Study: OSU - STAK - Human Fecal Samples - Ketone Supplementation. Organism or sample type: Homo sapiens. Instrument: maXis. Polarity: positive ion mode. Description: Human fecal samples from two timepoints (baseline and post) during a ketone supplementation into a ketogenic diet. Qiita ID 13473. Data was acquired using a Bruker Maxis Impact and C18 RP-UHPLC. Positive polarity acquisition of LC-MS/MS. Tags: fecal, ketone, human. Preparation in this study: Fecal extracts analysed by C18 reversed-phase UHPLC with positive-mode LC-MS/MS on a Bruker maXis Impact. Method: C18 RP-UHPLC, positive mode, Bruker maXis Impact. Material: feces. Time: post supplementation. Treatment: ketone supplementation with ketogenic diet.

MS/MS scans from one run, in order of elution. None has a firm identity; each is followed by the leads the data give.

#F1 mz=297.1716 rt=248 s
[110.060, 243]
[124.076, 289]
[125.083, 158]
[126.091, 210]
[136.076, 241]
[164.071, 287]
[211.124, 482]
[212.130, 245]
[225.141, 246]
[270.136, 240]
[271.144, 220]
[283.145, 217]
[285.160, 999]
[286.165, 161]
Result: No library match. Formula: undetermined.

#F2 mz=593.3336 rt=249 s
[343.166, 940] [C19H23N2O4+]
[344.173, 999]
[345.177, 287]
[346.180, 35]
[466.234, 44] [C26H32N3O5+]
[467.241, 44] [C28H35O6+]
[468.250, 290] [C26H34N3O5+]
[469.256, 248] [C28H37O6+]
[470.264, 146] [C26H36N3O5+]
[591.318, 131]
[593.334, 453] [C33H45N4O6+ precursor]
Result: Likely formula C33H44N4O6 ([M+H]+, ion C33H45N4O6+). Confidence 0.88.
Candidates for C33H44N4O6 [M+H]+, with the chance of each: CCC1=C(C)C(=O)NC1CC1=NC(=Cc2[nH]c(CC3NC(=O)C(CC)C3C)c(C)c2CCC(=O)O)C(CCC(=O)O)=C1C (in silico) (0.12); CCC=C(C)C(Cc1[nH]c(C=C2N=C(CC3NC(=O)C(C)=C3CC)C(C)=C2CCC(=O)O)c(CCC(=O)O)c1C)NC=O (0.04); not listed (0.84)

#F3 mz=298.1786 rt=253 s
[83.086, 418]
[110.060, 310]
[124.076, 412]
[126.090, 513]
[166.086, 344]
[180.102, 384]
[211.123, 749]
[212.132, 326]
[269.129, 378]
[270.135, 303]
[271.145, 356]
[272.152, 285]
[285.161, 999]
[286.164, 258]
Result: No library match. Formula: undetermined. Small ions: 83.086 C6H11+.

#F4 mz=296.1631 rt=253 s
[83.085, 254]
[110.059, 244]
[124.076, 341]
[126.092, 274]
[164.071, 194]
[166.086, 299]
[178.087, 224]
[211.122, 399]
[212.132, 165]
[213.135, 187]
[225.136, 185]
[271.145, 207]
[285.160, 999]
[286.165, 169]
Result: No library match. Formula: undetermined. Small ions: 83.085 C6H11+.

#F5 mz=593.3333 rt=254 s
[343.166, 949] [C19H23N2O4+]
[344.173, 999]
[345.180, 511]
[346.183, 76]
[466.234, 41] [C26H32N3O5+]
[467.240, 38]
[468.249, 219] [C26H34N3O5+]
[469.256, 186] [C28H37O6+]
[470.265, 652] [C26H36N3O5+]
[471.268, 128]
[591.317, 109]
[593.333, 370] [C33H45N4O6+ precursor]
Result: Likely formula C33H44N4O6 ([M+H]+, ion C33H45N4O6+). Confidence 0.88.
Candidates for C33H44N4O6 [M+H]+, with the chance of each: CCC1=C(C)C(=O)NC1CC1=NC(=Cc2[nH]c(CC3NC(=O)C(CC)C3C)c(C)c2CCC(=O)O)C(CCC(=O)O)=C1C (in silico) (0.12); CCC=C(C)C(Cc1[nH]c(C=C2N=C(CC3NC(=O)C(C)=C3CC)C(C)=C2CCC(=O)O)c(CCC(=O)O)c1C)NC=O (0.04); not listed (0.84)

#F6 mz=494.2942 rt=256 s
[180.102, 43]
[396.327, 556] [C27H42NO+ (loss of H2O4S)]
[397.330, 179]
[414.337, 999] [C27H44NO2+ (loss of SO3)]
[415.341, 296]
[416.340, 39]
[494.295, 162] [C27H44NO5S+ precursor]
Result: Likely formula C27H43NO5S ([M+H]+, ion C27H44NO5S+). Confidence 0.81.

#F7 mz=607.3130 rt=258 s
[124.075, 85] [C7H10NO+]
[166.086, 57] [C9H12NO2+]
[180.103, 999]
[181.106, 109]
[301.155, 203] [C17H21N2O3+]
[303.172, 638] [C17H23N2O3+]
[304.175, 119]
[315.135, 177] [C17H19N2O4+]
[464.218, 241] [C26H30N3O5+]
[465.222, 87]
[466.226, 56]
[482.229, 172] [C26H32N3O6+]
[484.246, 100]
[607.314, 78] [C33H43N4O7+ precursor]
Result: Likely formula C33H42N4O7 ([M+H]+, ion C33H43N4O7+). Confidence 0.73.

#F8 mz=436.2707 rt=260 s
[107.085, 86] [C8H11+]
[119.086, 92] [C9H11+]
[123.056, 332]
[124.040, 999] [C6H6NO2+]
[124.077, 129] [C7H10NO+]
[125.044, 142]
[125.098, 112]
[147.117, 96] [C11H15+]
[166.087, 168] [C9H12NO2+]
[168.105, 118]
[180.103, 754]
[181.106, 174]
[273.126, 182]
[333.144, 89]
Result: Tentative composition C24H38NO6+. Confidence 0.51.

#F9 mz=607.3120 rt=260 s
[180.102, 999]
[181.105, 104]
[301.157, 173]
[303.172, 430] [C17H23N2O3+]
[315.135, 381] [C17H19N2O4+]
[316.135, 104] [C21H18NO2+]
[317.151, 237] [C17H21N2O4+]
[462.202, 208] [C26H28N3O5+]
[463.211, 225] [C28H31O6+]
[464.219, 411] [C26H30N3O5+]
[465.218, 101]
[482.230, 127] [C26H32N3O6+]
[484.249, 103]
[587.285, 98]
Result: Likely formula C33H42N4O7 ([M+H]+, ion C33H43N4O7+). A better scan would help confirm this. Confidence 0.82.

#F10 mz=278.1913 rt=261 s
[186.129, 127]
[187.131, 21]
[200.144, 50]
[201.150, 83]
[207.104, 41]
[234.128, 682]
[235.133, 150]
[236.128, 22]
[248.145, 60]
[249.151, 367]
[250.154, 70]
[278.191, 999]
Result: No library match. Ranked ion formulas (unconfirmed): C20H24N+, score 0.92. Top candidate: [M+H]+ of C20H23N. If C20H24N+: main product ions: 248.145 C18H18N+, 234.128 C17H16N+, 200.144 C14H18N+, 186.129 C13H16N+.

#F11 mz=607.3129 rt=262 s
[180.102, 999]
[181.106, 104]
[297.124, 94] [C17H17N2O3+]
[301.156, 166] [C17H21N2O3+]
[303.171, 574] [C17H23N2O3+]
[304.173, 86]
[315.134, 94] [C17H19N2O4+]
[317.150, 354] [C17H21N2O4+]
[318.154, 63]
[462.204, 80]
[463.211, 78] [C28H31O6+]
[464.218, 519] [C26H30N3O5+]
[465.223, 178]
[482.228, 79] [C26H32N3O6+]
Result: Likely formula C33H42N4O7 ([M+H]+, ion C33H43N4O7+). A better scan would help confirm this. Confidence 0.83.

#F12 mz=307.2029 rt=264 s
[83.086, 34]
[122.097, 727] [C8H12N+]
[123.101, 59]
[126.092, 72] [C7H12NO+]
[136.113, 33]
[164.108, 119] [C10H14NO+]
[180.102, 49]
[182.118, 999] [C10H16NO2+]
[183.121, 101]
[247.183, 146] [C15H23N2O+ (loss of C2H4O2)]
Result: Tentative composition C17H27N2O3+. Confidence 0.51.

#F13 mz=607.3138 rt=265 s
[124.076, 62] [C7H10NO+]
[180.103, 999]
[181.106, 105]
[182.082, 46] [C9H12NO3+]
[301.156, 63] [C17H21N2O3+]
[303.171, 687] [C17H23N2O3+]
[304.175, 113]
[315.135, 37]
[317.151, 132] [C17H21N2O4+]
[347.161, 32]
[464.219, 59] [C26H30N3O5+]
[482.231, 44]
[484.245, 32]
Result: Likely formula C33H42N4O7 ([M+H]+, ion C33H43N4O7+). Likely class: Tetrapyrroles and derivatives. Confidence 0.89.

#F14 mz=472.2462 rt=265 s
[124.078, 74]
[166.087, 93] [C9H12NO2+]
[180.102, 342]
[287.139, 195] [C16H19N2O3+]
[301.153, 56] [C17H21N2O3+]
[303.170, 48] [C17H23N2O3+]
[327.137, 97]
[329.149, 48] [C18H21N2O4+]
[330.134, 69] [C18H20NO5+]
[345.146, 999] [C18H21N2O5+]
[346.148, 211]
[347.160, 284] [C18H23N2O5+]
[412.223, 121] [C23H30N3O4+ (loss of C2H4O2)]
[472.243, 200] [C25H34N3O6+ precursor]
Result: Likely formula C25H33N3O6 ([M+H]+, ion C25H34N3O6+). A better scan would help confirm this. Confidence 0.83.

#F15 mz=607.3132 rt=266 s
[124.076, 62] [C7H10NO+]
[180.103, 999]
[181.106, 102]
[182.082, 37]
[301.156, 39]
[303.172, 583] [C17H23N2O3+]
[304.175, 104]
[317.151, 48] [C17H21N2O4+]
[347.161, 32]
[482.230, 32]
Result: Likely formula C33H42N4O7 ([M+H]+, ion C33H43N4O7+). Confidence 0.89.

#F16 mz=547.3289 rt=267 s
[180.103, 241]
[271.146, 193] [C16H19N2O2+]
[272.152, 393]
[273.156, 115]
[297.160, 440] [C18H21N2O2+]
[298.169, 999]
[299.171, 214]
[406.212, 111] [C24H28N3O3+]
[420.229, 208] [C25H30N3O3+]
[421.238, 646] [C27H33O4+]
[422.244, 767] [C25H32N3O3+]
[423.248, 226]
[545.310, 225]
[547.330, 503] [C32H43N4O4+ precursor]
Result: Likely formula C32H42N4O4 ([M+H]+, ion C32H43N4O4+). A better scan would help confirm this. Confidence 0.71.

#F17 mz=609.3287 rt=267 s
[124.076, 71] [C7H10NO+]
[180.103, 999]
[181.106, 116]
[182.082, 41] [C9H12NO3+]
[303.172, 518] [C17H23N2O3+]
[304.174, 99]
[317.150, 58] [C17H21N2O4+]
[347.161, 33]
[357.181, 44] [C20H25N2O4+]
[358.189, 78]
[464.218, 97] [C26H30N3O5+]
[465.221, 33]
[484.244, 106] [C26H34N3O6+]
[485.249, 33]
Result: Likely formula C33H44N4O7 ([M+H]+, ion C33H45N4O7+). Confidence 0.85.
Candidates for C33H44N4O7 [M+H]+, with the chance of each: CCC1=C(C)C(Cc2[nH]c(Cc3[nH]c(CC4NC(=O)C(C)=C4CCO)c(C)c3CCC(=O)O)c(CCC(=O)O)c2C)NC1=O (0.30); CC=C1C(=O)NC(Cc2[nH]c(Cc3[nH]c(=CC4NC(=O)C(C)C4CC)c(=CO)c3CCC(=O)O)c(CCC(=O)O)c2C)C1C (0.04); CCC1C(=O)NC(Cc2[nH]c(Cc3[nH]c(C=C4NC(=O)C(C)C4CC)c(C)c3CCC(=O)O)c(CCC(=O)O)c2C)C1=CO (0.04); not listed (0.62)

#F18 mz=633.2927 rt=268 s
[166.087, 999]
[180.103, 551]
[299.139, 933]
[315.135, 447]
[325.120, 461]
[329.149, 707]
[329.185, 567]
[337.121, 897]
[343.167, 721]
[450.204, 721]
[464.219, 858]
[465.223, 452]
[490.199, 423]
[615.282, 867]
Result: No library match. Ranked ion formulas (unconfirmed): C34H41N4O8+, score 0.15. Mass differences fit H2O to 615.282.

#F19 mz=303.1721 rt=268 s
[96.080, 62]
[120.081, 110] [C8H10N+]
[121.088, 90]
[122.097, 67] [C8H12N+]
[124.077, 214] [C7H10NO+]
[134.097, 75] [C9H12N+]
[136.077, 114] [C8H10NO+]
[138.093, 214]
[162.093, 46]
[164.072, 147]
[180.103, 999]
[181.110, 67]
[182.119, 95] [C10H16NO2+]
[244.099, 50] [C14H14NO3+ (loss of C3H9N)]
Result: Tentative composition C17H23N2O3+. May be an in-source fragment. Confidence 0.53.

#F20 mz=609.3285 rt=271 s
[124.076, 75] [C7H10NO+]
[164.071, 37]
[180.103, 999]
[181.106, 102]
[182.081, 51] [C9H12NO3+]
[303.171, 512] [C17H23N2O3+]
[304.175, 103]
[317.150, 46] [C17H21N2O4+]
[484.246, 58]
Result: Likely formula C33H44N4O7 ([M+H]+, ion C33H45N4O7+). Confidence 0.87.
Candidates for C33H44N4O7 [M+H]+, with the chance of each: CCC1=C(C)C(Cc2[nH]c(Cc3[nH]c(CC4NC(=O)C(C)=C4CCO)c(C)c3CCC(=O)O)c(CCC(=O)O)c2C)NC1=O (0.30); CC=C1C(=O)NC(Cc2[nH]c(Cc3[nH]c(=CC4NC(=O)C(C)C4CC)c(=CO)c3CCC(=O)O)c(CCC(=O)O)c2C)C1C (0.04); CCC1C(=O)NC(Cc2[nH]c(Cc3[nH]c(C=C4NC(=O)C(C)C4CC)c(C)c3CCC(=O)O)c(CCC(=O)O)c2C)C1=CO (0.04); not listed (0.62)

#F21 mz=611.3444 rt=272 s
[124.075, 42] [C7H10NO+]
[180.103, 999]
[181.106, 104]
[182.082, 32]
[303.171, 383] [C17H23N2O3+]
[304.175, 86]
[305.185, 35]
[484.245, 43] [C26H34N3O6+]
Result: Likely formula C33H46N4O7 ([M+H]+, ion C33H47N4O7+). Confidence 0.85.

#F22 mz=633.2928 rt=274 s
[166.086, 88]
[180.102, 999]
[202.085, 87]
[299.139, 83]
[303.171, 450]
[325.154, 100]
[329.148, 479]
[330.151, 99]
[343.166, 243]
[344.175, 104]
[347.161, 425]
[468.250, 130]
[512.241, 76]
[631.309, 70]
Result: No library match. Ranked ion formulas (unconfirmed): C34H41N4O8+, score 0.10.

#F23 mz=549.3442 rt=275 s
[299.176, 999] [C18H23N2O2+]
[300.183, 788]
[301.187, 150]
[422.245, 41] [C25H32N3O3+]
[423.252, 48] [C27H35O4+]
[424.260, 117] [C25H34N3O3+]
[425.268, 147] [C27H37O4+]
[426.272, 51]
[547.329, 96]
[549.344, 222] [C32H45N4O4+ precursor]
Result: Likely formula C32H44N4O4 ([M+H]+, ion C32H45N4O4+). A better scan would help confirm this. Confidence 0.87.

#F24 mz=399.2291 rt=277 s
[107.049, 355] [C7H7O+]
[108.053, 36]
[108.081, 216] [C7H10N+]
[126.092, 49] [C7H12NO+]
[150.092, 185] [C9H12NO+]
[166.087, 55] [C9H12NO2+]
[168.103, 999] [C9H14NO2+]
[169.107, 98]
[233.167, 42] [C14H21N2O+]
[272.129, 259] [C16H18NO3+]
[273.133, 54]
[274.145, 160] [C16H20NO3+]
[275.177, 59] [C16H23N2O2+]
[293.187, 84] [C16H25N2O3+]
Result: Likely formula C23H30N2O4 ([M+H]+, ion C23H31N2O4+). A better scan would help confirm this. Confidence 0.79.

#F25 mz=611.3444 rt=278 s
[180.103, 999]
[181.106, 105]
[303.172, 183] [C17H23N2O3+]
[304.175, 37]
[305.186, 41] [C17H25N2O3+]
Result: Tentative composition C33H47N4O7+. Confidence 0.88.

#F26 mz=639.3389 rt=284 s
[168.066, 53] [C8H10NO3+]
[180.103, 999]
[181.106, 115]
[305.187, 52] [C17H25N2O3+]
[347.161, 453] [C18H23N2O5+]
[348.164, 94]
[470.266, 111] [C26H36N3O5+]
[471.270, 32]
Result: Likely formula C34H46N4O8 ([M+H]+, ion C34H47N4O8+). Confidence 0.77.

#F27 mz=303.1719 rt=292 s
[112.075, 80] [C6H10NO+]
[123.044, 173] [C7H7O2+]
[124.077, 88] [C7H10NO+]
[148.076, 98] [C9H10NO+]
[166.087, 138] [C9H12NO2+]
[180.102, 117]
[215.119, 235] [C13H15N2O+ (loss of C4H8O2)]
[226.124, 75] [C15H16NO+ (loss of C2H7NO2)]
[228.127, 80]
[229.133, 109] [C14H17N2O+ (loss of C3H6O2)]
[230.143, 129]
[243.150, 999] [C15H19N2O+ (loss of C2H4O2)]
[244.153, 177]
[303.172, 237] [C17H23N2O3+ precursor]
Result: [M+H]+ of C17H22N2O3; a weak lead is CCC1=C(C)C(=O)NC1=Cc1[nH]c(C)c(CCC(=O)O)c1C or something close to it. Confidence 0.51.
Candidates for C17H22N2O3 [M+H]+, with the chance of each: CCC1=C(C)C(=O)NC1=Cc1[nH]c(C)c(CCC(=O)O)c1C (0.20); CCC1=C(CC)C(=Cc2[nH]cc(CCC(=O)O)c2C)NC1=O (0.04); CCC1=C(C)C(=O)NC1=Cc1cc(C)c(CCCC(=O)O)[nH]1 (0.03); not listed (0.73)

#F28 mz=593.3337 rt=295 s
[180.103, 627]
[301.156, 146] [C17H21N2O3+]
[303.171, 183] [C17H23N2O3+]
[343.166, 999] [C19H23N2O4+]
[344.173, 878]
[345.179, 372]
[466.235, 299] [C26H32N3O5+]
[467.236, 92]
[468.250, 211] [C26H34N3O5+]
[469.255, 168]
[470.266, 490] [C26H36N3O5+]
[471.268, 96]
[591.316, 178]
[593.335, 362] [C33H45N4O6+ precursor]
Result: Likely formula C33H44N4O6 ([M+H]+, ion C33H45N4O6+). Confidence 0.83.
Candidates for C33H44N4O6 [M+H]+, with the chance of each: CCC1=C(C)C(=O)NC1CC1=NC(=Cc2[nH]c(CC3NC(=O)C(CC)C3C)c(C)c2CCC(=O)O)C(CCC(=O)O)=C1C (in silico) (0.12); CCC=C(C)C(Cc1[nH]c(C=C2N=C(CC3NC(=O)C(C)=C3CC)C(C)=C2CCC(=O)O)c(CCC(=O)O)c1C)NC=O (0.04); not listed (0.84)

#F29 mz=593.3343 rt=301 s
[180.102, 999]
[181.106, 112]
[301.155, 963] [C17H21N2O3+]
[302.158, 223]
[303.171, 337] [C17H23N2O3+]
[304.176, 77]
[343.166, 416] [C19H23N2O4+]
[344.173, 370]
[345.180, 172]
[466.233, 99] [C26H32N3O5+]
[470.265, 185] [C26H36N3O5+]
[471.267, 82]
[591.319, 93]
[593.332, 218] [C33H45N4O6+ precursor]
Result: Tentatively Urobilinogen, CCC1=C(C)C(Cc2[nH]c(Cc3[nH]c(CC4NC(=O)C(C)=C4CC)c(C)c3CCC(=O)O)c(CCC(=O)O)c2C)NC1=O (C33H44N4O6, [M+H]+). Likely class: Tetrapyrroles and derivatives. Confidence 0.53.
Candidates for C33H44N4O6 [M+H]+, with the chance of each: Urobilinogen, CCC1=C(C)C(Cc2[nH]c(Cc3[nH]c(CC4NC(=O)C(C)=C4CC)c(C)c3CCC(=O)O)c(CCC(=O)O)c2C)NC1=O (0.53); CCC=C(C)C(Cc1[nH]c(C=C2N=C(CC3NC(=O)C(C)=C3CC)C(C)=C2CCC(=O)O)c(CCC(=O)O)c1C)NC=O (0.05); not listed (0.42)
